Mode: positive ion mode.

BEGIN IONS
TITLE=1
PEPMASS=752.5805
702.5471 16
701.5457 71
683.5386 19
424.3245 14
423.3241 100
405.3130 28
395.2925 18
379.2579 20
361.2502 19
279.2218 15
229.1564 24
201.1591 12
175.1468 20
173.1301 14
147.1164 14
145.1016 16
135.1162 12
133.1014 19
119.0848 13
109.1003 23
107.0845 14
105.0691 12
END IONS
Best ion formula, uncertain: C47H78NO6+. Eluted at 17.0 min.
Fragment ions: m/z 423.3241 C29H43O2+ | m/z 405.3130 C29H41O+ | m/z 395.2925 C27H39O2+ | m/z 361.2502 C26H33O+ | m/z 229.1564 C16H21O+ | m/z 175.1468 C13H19+ | m/z 119.0848 C9H11+ | m/z 109.1003 C8H13+ | m/z 107.0845 C8H11+ | m/z 105.0691 C8H9+

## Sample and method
Source: Euphorbia lagascae
Instrument: maXis
Preparation in this study: Frozen whole plants ground, extracted with ethyl acetate then acetonitrile under sonication, redissolved at 10 mg/ml in methanol/acetonitrile 3:7 with ammonium formate; qTOF maXis II, ESI positive, reverse phase C18.
Sample: setting: botanical garden greenhouse; extract: ethyl acetate then acetonitrile; material: whole plant, pooled specimens; method: LC-MS/MS reverse phase C18, ESI positive, qTOF maXis II
Project: Metabolomic profiles of 43 Euphorbia species
MassIVE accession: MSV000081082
